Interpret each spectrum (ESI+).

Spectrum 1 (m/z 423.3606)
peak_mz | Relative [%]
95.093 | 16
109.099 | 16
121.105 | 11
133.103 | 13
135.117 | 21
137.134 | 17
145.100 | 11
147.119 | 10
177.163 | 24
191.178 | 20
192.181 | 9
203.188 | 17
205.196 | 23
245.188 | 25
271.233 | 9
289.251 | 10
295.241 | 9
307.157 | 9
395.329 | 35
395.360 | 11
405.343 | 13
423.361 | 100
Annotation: Neutral losses: C2H4 to 395.329. Tentative composition C30H47O+. It comes off at 8.1 min.

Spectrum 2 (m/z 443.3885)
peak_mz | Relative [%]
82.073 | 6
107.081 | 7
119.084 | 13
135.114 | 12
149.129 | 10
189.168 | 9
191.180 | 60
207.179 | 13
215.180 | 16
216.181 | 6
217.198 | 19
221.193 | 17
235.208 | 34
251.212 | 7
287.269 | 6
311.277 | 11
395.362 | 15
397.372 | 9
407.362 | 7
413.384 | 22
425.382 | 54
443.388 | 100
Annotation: Main product ions: 215.180 C16H23+, 191.180 C14H23+, 119.084 C9H11+. Ion formula C30H51O2+; adduct and structure open. It comes off at 7.5 min.

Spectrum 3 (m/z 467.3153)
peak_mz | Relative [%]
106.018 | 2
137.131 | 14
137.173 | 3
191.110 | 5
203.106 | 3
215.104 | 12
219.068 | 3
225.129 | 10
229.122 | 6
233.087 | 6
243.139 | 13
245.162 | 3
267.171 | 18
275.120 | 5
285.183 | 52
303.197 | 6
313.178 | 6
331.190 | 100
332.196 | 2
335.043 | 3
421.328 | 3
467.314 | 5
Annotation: C30H43O4+; most likely C30H42O4 as [M+H]+. No structure assigned. Confidence 0.82. It comes off at 8.1 min.

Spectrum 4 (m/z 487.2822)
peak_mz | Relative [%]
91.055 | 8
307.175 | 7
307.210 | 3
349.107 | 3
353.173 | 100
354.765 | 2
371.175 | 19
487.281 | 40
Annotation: Tentative formulas, best first: C25H44O7P+ (score 0.38, explains 86%). It comes off at 8.0 min.

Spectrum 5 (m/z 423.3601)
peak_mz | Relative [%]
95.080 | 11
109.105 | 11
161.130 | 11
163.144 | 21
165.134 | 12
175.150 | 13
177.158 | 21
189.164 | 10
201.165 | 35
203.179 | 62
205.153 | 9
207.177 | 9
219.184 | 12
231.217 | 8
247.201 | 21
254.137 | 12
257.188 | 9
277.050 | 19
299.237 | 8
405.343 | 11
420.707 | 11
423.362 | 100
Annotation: Tentative composition C30H47O+. Another ion of the same compound would help confirm this. It comes off at 7.5 min.

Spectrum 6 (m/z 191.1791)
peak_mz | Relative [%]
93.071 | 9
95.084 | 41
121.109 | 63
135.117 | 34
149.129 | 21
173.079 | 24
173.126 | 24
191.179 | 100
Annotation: Neutral losses: C4H8 to 135.117. Assigned ions: 135.117 C10H15+, 95.084 C7H11+. Tentative composition C14H23+. It comes off at 7.5 min.

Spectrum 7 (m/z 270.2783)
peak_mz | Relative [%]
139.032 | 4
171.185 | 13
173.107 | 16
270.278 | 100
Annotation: Tentative composition C17H36NO+. This scan alone may not settle the call. It comes off at 8.1 min.

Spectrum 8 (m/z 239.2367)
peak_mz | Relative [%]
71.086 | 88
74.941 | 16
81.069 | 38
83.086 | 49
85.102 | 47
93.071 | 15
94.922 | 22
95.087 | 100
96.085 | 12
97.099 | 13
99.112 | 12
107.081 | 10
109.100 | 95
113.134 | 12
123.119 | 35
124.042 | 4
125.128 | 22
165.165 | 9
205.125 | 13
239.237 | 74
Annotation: Ion formula C16H31O+; adduct and structure open. This scan alone may not settle the call. Confidence 0.97. It comes off at 7.5 min.
Ranked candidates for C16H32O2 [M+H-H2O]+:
  Palmitic acid, CCCCCCCCCCCCCCCC(=O)O, p=0.25
  none of these, p=0.75

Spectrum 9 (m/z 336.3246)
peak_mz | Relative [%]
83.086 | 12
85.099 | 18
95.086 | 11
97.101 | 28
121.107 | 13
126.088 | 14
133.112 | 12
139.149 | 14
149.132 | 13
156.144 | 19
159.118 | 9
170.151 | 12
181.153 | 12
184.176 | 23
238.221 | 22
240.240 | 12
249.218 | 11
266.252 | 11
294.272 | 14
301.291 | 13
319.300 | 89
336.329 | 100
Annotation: Tentative composition C22H42NO+. This scan alone may not settle the call. It comes off at 7.9 min.

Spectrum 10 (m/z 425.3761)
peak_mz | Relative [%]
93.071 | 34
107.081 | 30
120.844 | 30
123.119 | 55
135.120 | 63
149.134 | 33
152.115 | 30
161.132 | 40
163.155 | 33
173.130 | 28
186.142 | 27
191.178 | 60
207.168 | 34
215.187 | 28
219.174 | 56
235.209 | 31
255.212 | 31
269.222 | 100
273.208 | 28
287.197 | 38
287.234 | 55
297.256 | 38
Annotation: Low-mass fragments fit 163.155 C6H19N4O+, 161.132 C12H17+, 149.134 C11H17+, 93.071 C7H9+. It comes off at 7.9 min.

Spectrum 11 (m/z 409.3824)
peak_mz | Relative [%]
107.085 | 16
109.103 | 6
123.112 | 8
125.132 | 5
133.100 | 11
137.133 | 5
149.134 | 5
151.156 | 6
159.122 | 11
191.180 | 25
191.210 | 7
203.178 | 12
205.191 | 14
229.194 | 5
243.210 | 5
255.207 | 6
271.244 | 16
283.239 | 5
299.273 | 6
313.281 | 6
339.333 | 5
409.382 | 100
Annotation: Assigned ions: 299.273 C22H35+, 203.178 C15H23+, 191.180 C14H23+, 133.100 C10H13+, 125.132 C9H17+, 107.085 C8H11+. Tentative composition C30H49+. Confidence 0.79. It comes off at 7.8 min.

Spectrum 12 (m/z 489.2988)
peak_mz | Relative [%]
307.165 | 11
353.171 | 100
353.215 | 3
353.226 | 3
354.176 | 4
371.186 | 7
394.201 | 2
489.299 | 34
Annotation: C30H42NaO4+; most likely C30H42O4 as [M+Na]+. No structure assigned. Another ion of the same compound would help confirm this. Confidence 0.79. It comes off at 8.1 min.

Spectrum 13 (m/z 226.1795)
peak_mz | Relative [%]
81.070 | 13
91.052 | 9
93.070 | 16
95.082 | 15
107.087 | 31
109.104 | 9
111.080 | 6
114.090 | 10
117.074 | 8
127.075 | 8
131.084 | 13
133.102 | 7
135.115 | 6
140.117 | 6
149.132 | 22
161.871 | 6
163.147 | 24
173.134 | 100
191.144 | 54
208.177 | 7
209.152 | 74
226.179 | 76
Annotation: Neutral losses: NH3 to 209.152. Peaks explained: 209.152 C13H21O2+, 191.144 C13H19O+, 107.087 C8H11+. Ion formula C13H24NO2+; adduct and structure open. Confidence 1.00. It comes off at 7.5 min.

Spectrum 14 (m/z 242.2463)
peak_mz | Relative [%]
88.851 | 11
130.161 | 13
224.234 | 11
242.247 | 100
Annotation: Tentative composition C15H32NO+. This scan alone may not settle the call. It comes off at 7.5 min.

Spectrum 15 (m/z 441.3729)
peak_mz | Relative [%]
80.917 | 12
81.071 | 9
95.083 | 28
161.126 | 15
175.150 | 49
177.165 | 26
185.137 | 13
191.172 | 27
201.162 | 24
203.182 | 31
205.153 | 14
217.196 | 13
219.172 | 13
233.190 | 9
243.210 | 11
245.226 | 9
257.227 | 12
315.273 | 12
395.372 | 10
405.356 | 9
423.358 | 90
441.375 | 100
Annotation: Peaks explained: 423.358 C30H47O+, 217.196 C16H25+, 201.162 C15H21+. Ion formula C30H49O2+; adduct and structure open. It comes off at 7.9 min.

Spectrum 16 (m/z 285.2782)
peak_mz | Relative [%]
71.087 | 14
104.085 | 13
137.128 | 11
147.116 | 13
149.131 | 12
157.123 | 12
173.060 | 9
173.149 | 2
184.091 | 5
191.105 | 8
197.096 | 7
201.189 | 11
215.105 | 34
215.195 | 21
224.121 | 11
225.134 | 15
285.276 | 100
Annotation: Ion formula C18H37O2+; adduct and structure open. This scan alone may not settle the call. It comes off at 8.1 min.

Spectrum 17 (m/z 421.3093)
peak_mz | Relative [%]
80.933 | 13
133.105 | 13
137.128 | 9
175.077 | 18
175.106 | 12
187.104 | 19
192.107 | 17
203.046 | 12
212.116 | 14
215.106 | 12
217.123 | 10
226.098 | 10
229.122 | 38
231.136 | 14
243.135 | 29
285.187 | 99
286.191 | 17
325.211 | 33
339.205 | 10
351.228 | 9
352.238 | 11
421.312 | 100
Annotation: Tentative composition C29H41O2+. Possibly formed in the source. It comes off at 8.1 min.

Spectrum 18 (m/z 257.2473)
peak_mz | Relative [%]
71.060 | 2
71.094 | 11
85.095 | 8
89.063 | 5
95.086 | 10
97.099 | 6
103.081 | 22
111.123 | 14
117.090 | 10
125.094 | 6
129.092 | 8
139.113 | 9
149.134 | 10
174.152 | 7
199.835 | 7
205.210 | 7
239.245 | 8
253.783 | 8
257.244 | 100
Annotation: Ion formula C16H33O2+; adduct and structure open. This scan alone may not settle the call. It comes off at 7.5 min.

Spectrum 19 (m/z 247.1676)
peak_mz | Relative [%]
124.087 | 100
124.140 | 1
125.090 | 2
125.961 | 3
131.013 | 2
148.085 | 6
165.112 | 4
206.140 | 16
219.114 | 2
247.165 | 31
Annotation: Tentative composition C16H23O2+. Confidence 0.54. It comes off at 7.7 min.

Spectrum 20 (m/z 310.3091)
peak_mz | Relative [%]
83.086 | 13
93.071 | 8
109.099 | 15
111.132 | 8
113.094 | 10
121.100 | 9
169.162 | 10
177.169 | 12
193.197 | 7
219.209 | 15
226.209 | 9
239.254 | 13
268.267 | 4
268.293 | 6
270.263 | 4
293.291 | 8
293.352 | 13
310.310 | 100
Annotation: Ion formula C20H40NO+; adduct and structure open. This scan alone may not settle the call. It comes off at 7.8 min.

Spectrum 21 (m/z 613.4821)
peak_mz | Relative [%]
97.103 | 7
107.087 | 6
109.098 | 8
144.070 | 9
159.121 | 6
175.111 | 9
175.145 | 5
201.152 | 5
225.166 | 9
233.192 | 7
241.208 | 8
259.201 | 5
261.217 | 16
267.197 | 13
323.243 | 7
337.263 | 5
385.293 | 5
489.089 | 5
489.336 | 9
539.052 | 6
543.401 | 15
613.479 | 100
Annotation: Tentative composition C39H65O5+. This scan alone may not settle the call. It comes off at 8.1 min.

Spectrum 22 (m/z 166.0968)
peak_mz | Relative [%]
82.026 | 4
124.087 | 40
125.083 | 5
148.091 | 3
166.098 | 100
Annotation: Neutral losses: C2H2O to 124.087. C8H12N3O+; most likely C8H11N3O as [M+H]+. No structure assigned. This scan alone may not settle the call. Confidence 0.79. It comes off at 7.8 min.

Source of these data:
Species: Rosmarinus officinalis
Mass spectrometer: Maxis II qTOF
Study design: 3D molecular cartography of a rosemary plant, mapping metabolite distribution across plant zones and organs (leaf, stem, flower). Samples were taken from numbered zones of one plant, with solvent blanks included.
This injection: material: flower; setting: plant zone 4; method: Maxis II qTOF
Study: Rosmarinus officinalis - Rosemary plant - 3D molecular cartography
Tags: Rosmary, 3d molecular cartography
